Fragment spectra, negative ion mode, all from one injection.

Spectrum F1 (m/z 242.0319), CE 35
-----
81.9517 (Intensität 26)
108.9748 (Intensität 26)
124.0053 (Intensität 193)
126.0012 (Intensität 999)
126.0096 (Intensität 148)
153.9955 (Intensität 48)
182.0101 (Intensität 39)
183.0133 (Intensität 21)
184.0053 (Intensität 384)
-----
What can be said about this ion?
Probably not a sample metabolite as such: iron adduct ion, FeC6H15N2O3Na-. Estimated probability 0.64. tR 6.6 min.

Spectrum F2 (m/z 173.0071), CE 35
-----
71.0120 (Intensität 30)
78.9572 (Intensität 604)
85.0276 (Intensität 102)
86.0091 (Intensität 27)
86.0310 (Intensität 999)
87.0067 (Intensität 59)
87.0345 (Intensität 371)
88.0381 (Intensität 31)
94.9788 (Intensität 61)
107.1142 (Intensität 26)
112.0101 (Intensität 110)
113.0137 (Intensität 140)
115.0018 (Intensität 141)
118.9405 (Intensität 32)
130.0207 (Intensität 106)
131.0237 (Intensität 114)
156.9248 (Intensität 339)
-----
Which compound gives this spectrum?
Tentative composition C6H5O6-. This scan alone may not settle the call. Much of the strong signal is not assigned to this ion. tR 10.6 min.

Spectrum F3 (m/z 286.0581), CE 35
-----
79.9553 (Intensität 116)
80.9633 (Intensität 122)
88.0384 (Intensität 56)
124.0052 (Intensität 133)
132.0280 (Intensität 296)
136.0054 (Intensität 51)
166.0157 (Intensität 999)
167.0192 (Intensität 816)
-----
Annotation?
Tentative composition C8H16NO8S-. This scan alone may not settle the call. tR 8.3 min.

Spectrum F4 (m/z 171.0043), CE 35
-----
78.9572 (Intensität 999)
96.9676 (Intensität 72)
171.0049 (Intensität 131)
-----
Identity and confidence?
Likely formula C3H9O6P ([M-H]-, ion C3H8O6P-). Much of the strong signal is not assigned to this ion. tR 8.2 min.

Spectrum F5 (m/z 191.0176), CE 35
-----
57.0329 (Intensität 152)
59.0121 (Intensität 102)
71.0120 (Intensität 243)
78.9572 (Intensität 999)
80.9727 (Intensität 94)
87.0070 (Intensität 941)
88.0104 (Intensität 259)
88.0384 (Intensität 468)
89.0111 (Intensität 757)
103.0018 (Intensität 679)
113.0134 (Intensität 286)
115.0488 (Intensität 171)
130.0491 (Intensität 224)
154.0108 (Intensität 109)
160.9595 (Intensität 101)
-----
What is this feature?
Composition C6H7O7-; not identified further. This scan alone may not settle the call. Much of the strong signal is not assigned to this ion. tR 8.2 min.

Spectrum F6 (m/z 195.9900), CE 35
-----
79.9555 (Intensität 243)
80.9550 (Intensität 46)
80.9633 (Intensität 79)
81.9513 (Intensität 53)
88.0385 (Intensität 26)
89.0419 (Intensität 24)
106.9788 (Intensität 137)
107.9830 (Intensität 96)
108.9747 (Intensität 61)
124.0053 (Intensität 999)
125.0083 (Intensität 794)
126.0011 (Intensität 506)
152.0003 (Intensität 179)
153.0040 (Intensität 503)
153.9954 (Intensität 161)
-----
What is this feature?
Tentative composition C4H6NO6S-. This scan alone may not settle the call. Much of the strong signal is not assigned to this ion. tR 9.4 min.

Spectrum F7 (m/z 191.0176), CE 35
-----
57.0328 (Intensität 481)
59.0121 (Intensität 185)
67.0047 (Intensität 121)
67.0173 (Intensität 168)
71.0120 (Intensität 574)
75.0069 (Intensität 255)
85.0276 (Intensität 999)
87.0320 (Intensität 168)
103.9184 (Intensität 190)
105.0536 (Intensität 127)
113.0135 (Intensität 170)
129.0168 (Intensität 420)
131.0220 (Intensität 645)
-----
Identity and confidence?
Tentative composition C6H7O7-. This scan alone may not settle the call. Much of the strong signal is not assigned to this ion. tR 5.4 min.

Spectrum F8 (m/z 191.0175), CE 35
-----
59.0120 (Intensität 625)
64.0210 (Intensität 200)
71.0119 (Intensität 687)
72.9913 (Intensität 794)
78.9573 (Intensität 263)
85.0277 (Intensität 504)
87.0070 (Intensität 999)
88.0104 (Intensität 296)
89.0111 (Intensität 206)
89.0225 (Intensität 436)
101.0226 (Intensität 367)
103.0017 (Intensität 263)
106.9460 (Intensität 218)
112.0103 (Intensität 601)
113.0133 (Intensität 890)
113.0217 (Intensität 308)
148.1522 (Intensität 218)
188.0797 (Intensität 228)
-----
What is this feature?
Tentative composition C6H7O7-. Much of the strong signal is not assigned to this ion. tR 7.4 min.

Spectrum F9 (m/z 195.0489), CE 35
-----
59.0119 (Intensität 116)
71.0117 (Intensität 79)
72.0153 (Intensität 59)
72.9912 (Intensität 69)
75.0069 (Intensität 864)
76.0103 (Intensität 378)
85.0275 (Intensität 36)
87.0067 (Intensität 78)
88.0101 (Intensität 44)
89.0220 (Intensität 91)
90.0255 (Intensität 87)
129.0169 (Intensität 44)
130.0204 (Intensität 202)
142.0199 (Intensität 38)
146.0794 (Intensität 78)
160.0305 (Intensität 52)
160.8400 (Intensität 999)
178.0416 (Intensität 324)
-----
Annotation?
Composition C6H11O7-; not identified further. Much of the strong signal is not assigned to this ion. tR 6.7 min.

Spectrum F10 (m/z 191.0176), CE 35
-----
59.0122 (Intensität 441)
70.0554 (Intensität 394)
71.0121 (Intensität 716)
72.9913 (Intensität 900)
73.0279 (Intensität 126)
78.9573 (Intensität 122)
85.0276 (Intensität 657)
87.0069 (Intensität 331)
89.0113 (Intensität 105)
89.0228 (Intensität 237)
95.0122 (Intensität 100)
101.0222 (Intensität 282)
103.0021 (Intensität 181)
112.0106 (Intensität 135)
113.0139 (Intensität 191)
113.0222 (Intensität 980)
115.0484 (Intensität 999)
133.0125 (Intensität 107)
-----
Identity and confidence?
Tentative composition C6H7O7-. Much of the strong signal is not assigned to this ion. tR 8.8 min.

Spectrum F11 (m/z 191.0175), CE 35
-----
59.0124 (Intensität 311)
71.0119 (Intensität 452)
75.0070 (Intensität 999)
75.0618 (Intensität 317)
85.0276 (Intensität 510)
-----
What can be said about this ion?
Composition C6H7O7-; not identified further. This scan alone may not settle the call. Much of the strong signal is not assigned to this ion. tR 4.9 min.

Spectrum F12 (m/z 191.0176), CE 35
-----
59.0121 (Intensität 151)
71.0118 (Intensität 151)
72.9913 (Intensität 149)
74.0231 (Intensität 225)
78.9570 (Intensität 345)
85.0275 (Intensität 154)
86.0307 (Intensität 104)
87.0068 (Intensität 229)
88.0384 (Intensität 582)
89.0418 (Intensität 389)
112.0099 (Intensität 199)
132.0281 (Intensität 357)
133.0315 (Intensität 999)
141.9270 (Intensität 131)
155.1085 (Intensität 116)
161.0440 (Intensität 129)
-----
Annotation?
Composition C6H7O7-; not identified further. This scan alone may not settle the call. Much of the strong signal is not assigned to this ion. tR 7.0 min.

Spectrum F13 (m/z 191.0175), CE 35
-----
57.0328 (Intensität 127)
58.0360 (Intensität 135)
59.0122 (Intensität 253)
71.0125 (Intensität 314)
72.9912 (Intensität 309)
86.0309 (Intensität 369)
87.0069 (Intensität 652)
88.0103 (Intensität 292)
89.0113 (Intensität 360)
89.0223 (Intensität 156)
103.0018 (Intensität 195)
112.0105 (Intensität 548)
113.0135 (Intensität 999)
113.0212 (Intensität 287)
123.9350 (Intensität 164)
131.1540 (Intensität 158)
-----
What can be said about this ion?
Tentative composition C6H7O7-. Much of the strong signal is not assigned to this ion. tR 7.8 min.

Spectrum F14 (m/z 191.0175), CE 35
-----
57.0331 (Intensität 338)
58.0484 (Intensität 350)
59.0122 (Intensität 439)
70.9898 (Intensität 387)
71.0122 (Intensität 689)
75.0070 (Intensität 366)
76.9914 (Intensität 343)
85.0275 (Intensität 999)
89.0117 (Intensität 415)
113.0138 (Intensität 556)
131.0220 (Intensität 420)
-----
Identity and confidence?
Tentative composition C6H7O7-. This scan alone may not settle the call. Much of the strong signal is not assigned to this ion. tR 6.1 min.

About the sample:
Organism or sample type: Mus musculus
Acquired on: Thermo Q Exactive Orbitrap
Material: fetal brain
Genotype: Akita diabetic dam
Health: diabetic pregnancy (hyperglycemic)
Treatment: 13C-glucose infusion of dam for 3 hours
Time: embryonic day 15
Sample: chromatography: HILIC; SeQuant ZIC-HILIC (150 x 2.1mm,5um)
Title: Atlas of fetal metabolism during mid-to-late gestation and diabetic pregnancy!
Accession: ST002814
